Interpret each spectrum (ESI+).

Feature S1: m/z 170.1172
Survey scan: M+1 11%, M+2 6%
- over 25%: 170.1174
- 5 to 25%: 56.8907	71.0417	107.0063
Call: Ion formula probably C9H16NO2+. Elutes at 442 s. Collision energy 50.

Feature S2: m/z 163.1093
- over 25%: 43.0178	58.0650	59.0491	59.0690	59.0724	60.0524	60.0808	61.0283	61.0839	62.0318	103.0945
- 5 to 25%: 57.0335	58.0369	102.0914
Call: Small ions: 102.0914 C5H12NO+, 61.0283 C2H5O2+, 60.0808 C3H10N+, 59.0491 C3H7O+, 58.0650 C3H8N+, 57.0335 C3H5O+, 43.0178 C2H3O+. Formula: undetermined. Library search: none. The spectrum may be mixed. Elutes at 442 s. Collision energy 50.

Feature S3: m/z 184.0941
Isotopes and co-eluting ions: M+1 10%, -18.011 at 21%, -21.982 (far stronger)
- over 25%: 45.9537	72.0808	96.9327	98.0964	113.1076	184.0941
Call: Ion formula probably C7H15NNaO3+. A better scan would help confirm this. Elutes at 443 s. Collision energy 50.

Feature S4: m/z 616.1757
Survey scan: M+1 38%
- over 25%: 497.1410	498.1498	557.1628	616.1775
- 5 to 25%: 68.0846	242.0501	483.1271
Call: Tentative formulas, best first: C24H36NNaO14P+ (score 0.22, explains 91%). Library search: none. Elutes at 443 s. Collision energy 50.

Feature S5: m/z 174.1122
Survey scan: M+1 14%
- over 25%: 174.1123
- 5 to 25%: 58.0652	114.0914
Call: Likely formula C8H15NO3 ([M+H]+, ion C8H16NO3+). Elutes at 444 s. Collision energy 50.
Fragment ions: 174.1123 = C8H16NO3+ precursor; 114.0914 = C6H12NO+ (C2H4O2 lost); 58.0652 = C3H8N+ (C5H8O3 lost)

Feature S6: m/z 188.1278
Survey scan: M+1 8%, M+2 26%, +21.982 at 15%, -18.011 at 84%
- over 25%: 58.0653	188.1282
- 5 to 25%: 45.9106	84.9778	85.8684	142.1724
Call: Likely formula C9H17NO3 ([M+H]+, ion C9H18NO3+). Elutes at 444 s. Collision energy 50.

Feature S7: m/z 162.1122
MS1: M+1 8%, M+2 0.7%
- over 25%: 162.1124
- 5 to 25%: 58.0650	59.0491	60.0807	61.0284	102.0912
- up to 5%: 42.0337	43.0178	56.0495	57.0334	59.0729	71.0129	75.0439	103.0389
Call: Tentatively (2-hydroxy-3-methoxy-3-oxopropyl)-trimethylazanium, COC(=O)C(O)C[N+](C)(C)C (C7H16NO3, [M]+). Elutes at 445 s. Collision energy 50.
Possible structures (probability): (2-hydroxy-3-methoxy-3-oxopropyl)-trimethylazanium, COC(=O)C(O)C[N+](C)(C)C as [M]+, p=0.56; (2-carboxy-2-methoxyethyl)-trimethylazanium, COC(C[N+](C)(C)C)C(=O)[O-] as [M]+, p=0.19; Carnitine, C[N+](C)(C)CC(O)CC(=O)O as [M]+, p=0.05; none of these, p=0.20
Fragment ions: 162.1124 = C7H16NO3+ precursor; 103.0389 = C4H7O3+ (C3H9N lost); 102.0912 = C5H12NO+ (C2H4O2 lost); 75.0439 = C3H7O2+ (C4H9NO lost); 71.0129 = C3H3O2+ (C4H13NO lost); 61.0284 = C2H5O2+ (C5H11NO lost); 60.0807 = C3H10N+ (C4H6O3 lost); 59.0491 = C3H7O+ (C4H9NO2 lost); 58.0650 = C3H8N+ (C4H8O3 lost); 57.0334 = C3H5O+ (C4H11NO2 lost); 56.0495 = C3H6N+ (C4H10O3 lost); 43.0178 = C2H3O+ (C5H13NO2 lost); 42.0337 = C2H4N+ (C5H12O3 lost)

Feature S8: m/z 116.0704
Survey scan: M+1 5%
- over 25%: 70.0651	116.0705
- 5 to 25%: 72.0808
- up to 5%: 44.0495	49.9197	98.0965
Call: Likely formula C5H9NO2 ([M+H]+, ion C5H10NO2+). Likely class: Carboxylic acids and derivatives. Elutes at 445 s. Collision energy 50.
Possible structures for C5H9NO2 [M+H]+ (probability): Proline, O=C(O)C1CCCN1, p=0.37; none of these, p=0.63
Fragment ions: 116.0705 = C5H10NO2+ precursor; 72.0808 = C4H10N+ (CO2 lost); 70.0651 = C4H8N+ (CH2O2 lost)

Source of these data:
Sample origin: Homo sapiens (uninfected)
Acquired on: Thermo Orbitrap Exploris 240
Dose: 41 µM
Material: red blood cells
Time: 12 h
Health: uninfected
Sample: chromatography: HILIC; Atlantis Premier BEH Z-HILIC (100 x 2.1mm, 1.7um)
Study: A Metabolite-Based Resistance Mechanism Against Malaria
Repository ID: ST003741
